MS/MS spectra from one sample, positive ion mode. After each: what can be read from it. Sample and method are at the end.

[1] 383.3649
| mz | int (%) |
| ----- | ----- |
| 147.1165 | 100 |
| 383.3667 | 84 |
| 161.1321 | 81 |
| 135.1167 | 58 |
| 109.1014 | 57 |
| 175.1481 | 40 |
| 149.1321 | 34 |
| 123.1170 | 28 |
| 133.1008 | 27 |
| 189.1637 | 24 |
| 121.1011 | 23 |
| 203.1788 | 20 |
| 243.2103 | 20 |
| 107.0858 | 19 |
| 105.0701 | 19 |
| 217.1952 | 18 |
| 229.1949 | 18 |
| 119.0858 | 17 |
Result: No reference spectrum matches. Formula: undetermined. Small ions: 161.1321 C12H17+, 149.1321 C11H17+, 147.1165 C11H15+, 135.1167 C10H15+, 133.1008 C10H13+, 123.1170 C9H15+, 119.0858 C9H11+, 109.1014 C8H13+, 107.0858 C8H11+, 105.0701 C8H9+. tR 520 s.

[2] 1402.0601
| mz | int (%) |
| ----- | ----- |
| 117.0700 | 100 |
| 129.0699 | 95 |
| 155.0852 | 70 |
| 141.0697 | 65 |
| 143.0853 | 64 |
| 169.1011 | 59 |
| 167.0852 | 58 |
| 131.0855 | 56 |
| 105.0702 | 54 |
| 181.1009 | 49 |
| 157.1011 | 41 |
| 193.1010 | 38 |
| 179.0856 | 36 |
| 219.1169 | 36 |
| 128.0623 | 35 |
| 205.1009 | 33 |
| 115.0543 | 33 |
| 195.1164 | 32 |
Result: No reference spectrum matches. Formula: undetermined. Small ions: 169.1011 C13H13+, 157.1011 C12H13+, 155.0852 C12H11+, 143.0853 C11H11+, 141.0697 C11H9+, 131.0855 C10H11+, 129.0699 C10H9+, 117.0700 C9H9+, 115.0543 C9H7+, 105.0702 C8H9+. tR 468 s.

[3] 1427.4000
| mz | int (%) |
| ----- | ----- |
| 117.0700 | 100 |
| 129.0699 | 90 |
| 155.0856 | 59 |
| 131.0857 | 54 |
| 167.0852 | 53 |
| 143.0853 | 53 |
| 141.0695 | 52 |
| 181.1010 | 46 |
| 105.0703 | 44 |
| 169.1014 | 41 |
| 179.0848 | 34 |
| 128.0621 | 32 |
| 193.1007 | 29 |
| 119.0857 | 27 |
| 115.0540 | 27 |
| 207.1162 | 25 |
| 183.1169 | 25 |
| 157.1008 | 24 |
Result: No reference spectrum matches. Formula: undetermined. Small ions: 169.1014 C13H13+, 157.1008 C12H13+, 155.0856 C12H11+, 143.0853 C11H11+, 141.0695 C11H9+, 131.0857 C10H11+, 129.0699 C10H9+, 119.0857 C9H11+, 117.0700 C9H9+, 115.0540 C9H7+, 105.0703 C8H9+. tR 470 s.

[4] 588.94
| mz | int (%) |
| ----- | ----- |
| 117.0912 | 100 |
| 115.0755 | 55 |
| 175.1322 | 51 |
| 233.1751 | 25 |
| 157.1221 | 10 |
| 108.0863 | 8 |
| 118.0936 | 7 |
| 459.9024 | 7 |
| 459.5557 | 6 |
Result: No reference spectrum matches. Formula: undetermined. Small ions: 157.1221 C9H17O2+, 117.0912 C6H13O2+, 115.0755 C6H11O2+. tR 578 s.

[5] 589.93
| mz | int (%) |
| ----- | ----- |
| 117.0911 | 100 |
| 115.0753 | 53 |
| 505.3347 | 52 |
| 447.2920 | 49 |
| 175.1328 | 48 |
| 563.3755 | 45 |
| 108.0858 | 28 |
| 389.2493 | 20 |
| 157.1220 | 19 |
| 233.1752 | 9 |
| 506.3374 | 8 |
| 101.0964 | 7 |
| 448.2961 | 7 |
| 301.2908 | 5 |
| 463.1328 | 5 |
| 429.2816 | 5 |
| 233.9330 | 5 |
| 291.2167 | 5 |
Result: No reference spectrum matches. Formula: undetermined. Small ions: 157.1220 C9H17O2+, 117.0911 C6H13O2+, 115.0753 C6H11O2+, 101.0964 C6H13O+. tR 586 s.

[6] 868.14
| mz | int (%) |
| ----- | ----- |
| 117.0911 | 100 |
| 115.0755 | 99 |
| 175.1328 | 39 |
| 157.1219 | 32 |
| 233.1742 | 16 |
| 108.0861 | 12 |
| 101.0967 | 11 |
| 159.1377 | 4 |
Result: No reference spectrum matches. Formula: undetermined. Small ions: 157.1219 C9H17O2+, 117.0911 C6H13O2+, 115.0755 C6H11O2+. tR 493 s.

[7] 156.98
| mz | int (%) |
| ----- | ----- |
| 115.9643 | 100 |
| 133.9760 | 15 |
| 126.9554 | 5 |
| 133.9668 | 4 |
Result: Likely inorganic or metal-containing ion. tR 696 s.

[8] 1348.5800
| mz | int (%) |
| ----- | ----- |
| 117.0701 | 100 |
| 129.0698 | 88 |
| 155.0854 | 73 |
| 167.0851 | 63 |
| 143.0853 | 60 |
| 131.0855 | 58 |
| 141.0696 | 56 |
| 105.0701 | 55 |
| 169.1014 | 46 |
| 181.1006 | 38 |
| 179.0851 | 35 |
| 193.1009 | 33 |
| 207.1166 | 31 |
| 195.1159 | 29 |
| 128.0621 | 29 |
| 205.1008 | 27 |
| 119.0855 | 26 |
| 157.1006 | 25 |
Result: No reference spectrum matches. Formula: undetermined. Small ions: 169.1014 C13H13+, 157.1006 C12H13+, 155.0854 C12H11+, 143.0853 C11H11+, 141.0696 C11H9+, 131.0855 C10H11+, 129.0698 C10H9+, 119.0855 C9H11+, 117.0701 C9H9+, 105.0701 C8H9+. tR 468 s.

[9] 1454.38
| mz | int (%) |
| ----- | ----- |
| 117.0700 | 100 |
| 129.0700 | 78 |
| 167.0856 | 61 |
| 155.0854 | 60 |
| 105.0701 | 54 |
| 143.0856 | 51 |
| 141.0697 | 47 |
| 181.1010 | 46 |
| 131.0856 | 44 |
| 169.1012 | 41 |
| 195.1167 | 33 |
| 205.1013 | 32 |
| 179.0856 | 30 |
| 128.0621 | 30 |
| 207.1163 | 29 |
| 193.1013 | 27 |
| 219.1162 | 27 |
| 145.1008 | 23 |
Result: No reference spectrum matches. Formula: undetermined. Small ions: 169.1012 C13H13+, 155.0854 C12H11+, 145.1008 C11H13+, 143.0856 C11H11+, 141.0697 C11H9+, 131.0856 C10H11+, 129.0700 C10H9+, 117.0700 C9H9+, 105.0701 C8H9+. tR 472 s.

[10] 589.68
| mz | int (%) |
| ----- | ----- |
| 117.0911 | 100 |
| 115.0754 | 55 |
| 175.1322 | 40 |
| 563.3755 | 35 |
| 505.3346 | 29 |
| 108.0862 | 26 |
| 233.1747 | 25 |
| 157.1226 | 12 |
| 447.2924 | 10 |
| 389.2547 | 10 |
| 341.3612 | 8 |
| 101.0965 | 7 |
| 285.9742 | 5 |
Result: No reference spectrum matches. Formula: undetermined. Small ions: 157.1226 C9H17O2+, 117.0911 C6H13O2+, 115.0754 C6H11O2+, 101.0965 C6H13O+. tR 588 s.

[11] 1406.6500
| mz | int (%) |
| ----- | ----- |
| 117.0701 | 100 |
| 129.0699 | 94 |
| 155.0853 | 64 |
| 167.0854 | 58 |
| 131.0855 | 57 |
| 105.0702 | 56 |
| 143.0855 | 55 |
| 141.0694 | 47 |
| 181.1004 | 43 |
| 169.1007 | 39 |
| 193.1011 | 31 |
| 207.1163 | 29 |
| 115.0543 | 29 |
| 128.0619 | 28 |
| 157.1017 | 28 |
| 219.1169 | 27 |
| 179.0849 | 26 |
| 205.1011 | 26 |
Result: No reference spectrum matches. Formula: undetermined. Small ions: 169.1007 C13H13+, 157.1017 C12H13+, 155.0853 C12H11+, 143.0855 C11H11+, 141.0694 C11H9+, 131.0855 C10H11+, 129.0699 C10H9+, 117.0701 C9H9+, 115.0543 C9H7+, 105.0702 C8H9+. tR 467 s.

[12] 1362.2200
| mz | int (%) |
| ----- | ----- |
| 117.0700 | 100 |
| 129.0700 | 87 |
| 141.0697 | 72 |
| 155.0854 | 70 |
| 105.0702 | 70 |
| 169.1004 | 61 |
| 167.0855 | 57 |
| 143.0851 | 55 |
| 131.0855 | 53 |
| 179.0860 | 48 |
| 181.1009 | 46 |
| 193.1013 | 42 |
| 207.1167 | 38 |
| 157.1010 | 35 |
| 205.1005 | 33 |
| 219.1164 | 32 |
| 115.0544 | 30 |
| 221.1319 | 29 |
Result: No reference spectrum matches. Formula: undetermined. Small ions: 169.1004 C13H13+, 157.1010 C12H13+, 155.0854 C12H11+, 143.0851 C11H11+, 141.0697 C11H9+, 131.0855 C10H11+, 129.0700 C10H9+, 117.0700 C9H9+, 115.0544 C9H7+, 105.0702 C8H9+. tR 468 s.

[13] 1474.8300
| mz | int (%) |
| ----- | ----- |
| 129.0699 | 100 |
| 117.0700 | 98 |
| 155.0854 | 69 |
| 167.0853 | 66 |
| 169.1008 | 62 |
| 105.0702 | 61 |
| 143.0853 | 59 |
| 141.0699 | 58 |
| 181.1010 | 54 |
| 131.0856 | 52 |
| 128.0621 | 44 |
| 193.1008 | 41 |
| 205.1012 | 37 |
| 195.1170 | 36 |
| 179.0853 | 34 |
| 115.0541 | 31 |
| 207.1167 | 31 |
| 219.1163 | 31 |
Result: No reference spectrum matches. Formula: undetermined. Small ions: 169.1008 C13H13+, 155.0854 C12H11+, 143.0853 C11H11+, 141.0699 C11H9+, 131.0856 C10H11+, 129.0699 C10H9+, 117.0700 C9H9+, 115.0541 C9H7+, 105.0702 C8H9+. tR 475 s.

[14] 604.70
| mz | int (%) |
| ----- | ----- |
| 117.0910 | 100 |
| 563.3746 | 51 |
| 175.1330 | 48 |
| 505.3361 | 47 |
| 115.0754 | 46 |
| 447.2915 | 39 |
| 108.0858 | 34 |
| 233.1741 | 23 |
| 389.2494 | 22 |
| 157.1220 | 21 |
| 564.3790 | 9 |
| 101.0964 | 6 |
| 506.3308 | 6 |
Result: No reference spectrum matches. Formula: undetermined. Small ions: 157.1220 C9H17O2+, 117.0910 C6H13O2+, 115.0754 C6H11O2+, 101.0964 C6H13O+. tR 597 s.

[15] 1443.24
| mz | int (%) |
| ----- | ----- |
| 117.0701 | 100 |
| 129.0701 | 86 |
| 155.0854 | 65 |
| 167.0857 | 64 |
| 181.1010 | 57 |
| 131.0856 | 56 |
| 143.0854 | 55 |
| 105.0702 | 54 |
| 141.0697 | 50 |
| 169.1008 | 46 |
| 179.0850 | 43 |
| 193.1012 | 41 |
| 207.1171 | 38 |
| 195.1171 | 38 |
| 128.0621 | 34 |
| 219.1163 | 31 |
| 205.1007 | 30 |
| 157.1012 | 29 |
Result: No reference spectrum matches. Formula: undetermined. Small ions: 169.1008 C13H13+, 157.1012 C12H13+, 155.0854 C12H11+, 143.0854 C11H11+, 141.0697 C11H9+, 131.0856 C10H11+, 129.0701 C10H9+, 117.0701 C9H9+, 105.0702 C8H9+. tR 472 s.

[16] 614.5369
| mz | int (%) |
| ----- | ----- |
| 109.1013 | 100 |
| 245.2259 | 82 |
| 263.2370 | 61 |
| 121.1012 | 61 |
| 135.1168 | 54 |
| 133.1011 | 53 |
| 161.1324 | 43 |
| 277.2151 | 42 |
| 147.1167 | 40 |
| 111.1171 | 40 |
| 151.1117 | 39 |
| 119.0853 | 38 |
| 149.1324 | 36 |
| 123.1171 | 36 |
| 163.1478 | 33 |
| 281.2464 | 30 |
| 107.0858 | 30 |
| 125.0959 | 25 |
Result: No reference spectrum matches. Formula: undetermined. Small ions: 163.1478 C12H19+, 161.1324 C12H17+, 151.1117 C10H15O+, 149.1324 C11H17+, 147.1167 C11H15+, 135.1168 C10H15+, 133.1011 C10H13+, 125.0959 C8H13O+, 123.1171 C9H15+, 119.0853 C9H11+, 111.1171 C8H15+, 109.1013 C8H13+, 107.0858 C8H11+. tR 481 s.

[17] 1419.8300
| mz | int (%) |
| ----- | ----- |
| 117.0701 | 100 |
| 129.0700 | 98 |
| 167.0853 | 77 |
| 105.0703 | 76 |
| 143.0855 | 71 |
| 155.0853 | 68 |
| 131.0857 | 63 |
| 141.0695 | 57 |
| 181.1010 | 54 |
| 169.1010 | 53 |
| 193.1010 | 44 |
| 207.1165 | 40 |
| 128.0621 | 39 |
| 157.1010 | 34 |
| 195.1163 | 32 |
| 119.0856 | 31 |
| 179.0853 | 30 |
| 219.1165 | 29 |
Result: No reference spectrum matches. Formula: undetermined. Small ions: 169.1010 C13H13+, 157.1010 C12H13+, 155.0853 C12H11+, 143.0855 C11H11+, 141.0695 C11H9+, 131.0857 C10H11+, 129.0700 C10H9+, 119.0856 C9H11+, 117.0701 C9H9+, 105.0703 C8H9+. tR 468 s.

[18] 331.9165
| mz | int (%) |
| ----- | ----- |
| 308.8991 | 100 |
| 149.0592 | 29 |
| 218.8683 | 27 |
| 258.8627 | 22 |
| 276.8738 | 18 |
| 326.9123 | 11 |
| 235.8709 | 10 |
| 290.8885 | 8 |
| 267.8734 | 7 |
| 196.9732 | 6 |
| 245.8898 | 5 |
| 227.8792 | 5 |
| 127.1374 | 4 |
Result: Likely inorganic or metal-containing ion. tR 694 s.

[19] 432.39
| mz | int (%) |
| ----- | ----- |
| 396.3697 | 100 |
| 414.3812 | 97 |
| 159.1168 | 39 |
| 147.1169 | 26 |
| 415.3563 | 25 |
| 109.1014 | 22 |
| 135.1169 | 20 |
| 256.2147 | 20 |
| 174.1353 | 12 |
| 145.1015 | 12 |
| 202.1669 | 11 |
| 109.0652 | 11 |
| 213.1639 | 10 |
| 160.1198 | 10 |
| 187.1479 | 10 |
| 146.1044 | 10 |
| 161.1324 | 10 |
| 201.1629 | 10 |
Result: Tentative composition C29H51O2+. What was isolated is the M+1 isotope of that ion. tR 473 s.

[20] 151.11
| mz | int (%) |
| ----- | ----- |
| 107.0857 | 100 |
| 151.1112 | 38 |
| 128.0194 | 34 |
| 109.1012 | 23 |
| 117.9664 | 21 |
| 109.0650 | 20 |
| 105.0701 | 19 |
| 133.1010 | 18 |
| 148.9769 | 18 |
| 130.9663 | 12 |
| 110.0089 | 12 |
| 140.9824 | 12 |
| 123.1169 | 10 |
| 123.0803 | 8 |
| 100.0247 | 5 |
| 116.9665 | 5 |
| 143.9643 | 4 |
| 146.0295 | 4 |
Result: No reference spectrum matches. Formula: undetermined. Small ions: 133.1010 C10H13+, 123.1169 C9H15+, 123.0803 C8H11O+, 109.1012 C8H13+, 109.0650 C7H9O+, 107.0857 C8H11+, 105.0701 C8H9+. tR 705 s.

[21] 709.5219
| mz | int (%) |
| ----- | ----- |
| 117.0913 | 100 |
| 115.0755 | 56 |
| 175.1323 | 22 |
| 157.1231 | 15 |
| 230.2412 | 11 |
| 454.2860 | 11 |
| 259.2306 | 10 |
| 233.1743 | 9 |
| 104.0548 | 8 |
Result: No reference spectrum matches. Formula: undetermined. Small ions: 117.0913 C6H13O2+, 115.0755 C6H11O2+. tR 546 s.

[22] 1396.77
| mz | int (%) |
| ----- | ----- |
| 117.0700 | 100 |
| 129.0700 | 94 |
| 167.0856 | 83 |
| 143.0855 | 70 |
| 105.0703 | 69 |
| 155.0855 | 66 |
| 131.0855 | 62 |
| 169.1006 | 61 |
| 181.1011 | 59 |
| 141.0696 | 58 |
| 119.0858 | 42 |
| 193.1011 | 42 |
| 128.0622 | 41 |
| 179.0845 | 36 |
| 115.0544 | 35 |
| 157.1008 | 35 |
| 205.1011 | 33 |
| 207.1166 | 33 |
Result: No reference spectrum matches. Formula: undetermined. Small ions: 169.1006 C13H13+, 157.1008 C12H13+, 155.0855 C12H11+, 143.0855 C11H11+, 141.0696 C11H9+, 131.0855 C10H11+, 129.0700 C10H9+, 119.0858 C9H11+, 117.0700 C9H9+, 115.0544 C9H7+, 105.0703 C8H9+. tR 470 s.

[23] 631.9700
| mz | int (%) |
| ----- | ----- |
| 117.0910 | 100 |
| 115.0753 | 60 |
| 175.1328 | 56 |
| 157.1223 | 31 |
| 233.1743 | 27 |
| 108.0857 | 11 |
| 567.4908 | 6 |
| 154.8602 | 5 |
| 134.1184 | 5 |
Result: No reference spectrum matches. Formula: undetermined. Small ions: 157.1223 C9H17O2+, 117.0910 C6H13O2+, 115.0753 C6H11O2+. tR 631 s.

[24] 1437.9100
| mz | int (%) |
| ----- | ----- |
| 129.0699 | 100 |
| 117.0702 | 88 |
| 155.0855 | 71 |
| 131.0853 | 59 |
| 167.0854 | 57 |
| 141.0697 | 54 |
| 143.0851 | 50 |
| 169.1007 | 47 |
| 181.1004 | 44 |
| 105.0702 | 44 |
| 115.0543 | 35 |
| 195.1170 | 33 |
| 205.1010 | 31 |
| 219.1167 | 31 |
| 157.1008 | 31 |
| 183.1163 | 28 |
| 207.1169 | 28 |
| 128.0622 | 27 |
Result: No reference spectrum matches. Formula: undetermined. Small ions: 169.1007 C13H13+, 157.1008 C12H13+, 155.0855 C12H11+, 143.0851 C11H11+, 141.0697 C11H9+, 131.0853 C10H11+, 129.0699 C10H9+, 117.0702 C9H9+, 115.0543 C9H7+, 105.0702 C8H9+. tR 473 s.

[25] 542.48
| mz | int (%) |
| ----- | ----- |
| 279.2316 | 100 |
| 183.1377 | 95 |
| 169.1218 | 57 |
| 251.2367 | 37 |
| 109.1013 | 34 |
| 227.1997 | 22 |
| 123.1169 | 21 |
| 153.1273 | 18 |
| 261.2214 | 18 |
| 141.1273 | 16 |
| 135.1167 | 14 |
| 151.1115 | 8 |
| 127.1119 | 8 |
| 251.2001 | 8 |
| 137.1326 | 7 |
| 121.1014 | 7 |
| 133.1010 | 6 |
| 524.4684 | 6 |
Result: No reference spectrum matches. Formula: undetermined. Small ions: 153.1273 C10H17O+, 151.1115 C10H15O+, 141.1273 C9H17O+, 137.1326 C10H17+, 135.1167 C10H15+, 133.1010 C10H13+, 127.1119 C8H15O+, 123.1169 C9H15+, 109.1013 C8H13+. tR 495 s.

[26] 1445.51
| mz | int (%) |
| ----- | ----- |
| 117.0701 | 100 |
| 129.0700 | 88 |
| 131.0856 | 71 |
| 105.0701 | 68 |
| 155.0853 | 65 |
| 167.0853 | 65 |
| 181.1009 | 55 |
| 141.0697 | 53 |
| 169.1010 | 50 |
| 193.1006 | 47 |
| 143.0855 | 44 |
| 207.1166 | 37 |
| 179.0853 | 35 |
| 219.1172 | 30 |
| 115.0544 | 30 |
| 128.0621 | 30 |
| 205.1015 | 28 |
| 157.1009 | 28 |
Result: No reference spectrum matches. Formula: undetermined. Small ions: 169.1010 C13H13+, 157.1009 C12H13+, 155.0853 C12H11+, 143.0855 C11H11+, 141.0697 C11H9+, 131.0856 C10H11+, 129.0700 C10H9+, 117.0701 C9H9+, 115.0544 C9H7+, 105.0701 C8H9+. tR 473 s.

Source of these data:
Organisms in the study include: Homo sapiens, Felis catus
Acquired on: qExactive
Method: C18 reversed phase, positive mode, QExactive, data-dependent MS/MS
Extract: 70% methanol swab extract
Project: Fermentation Festival Samples GNPS
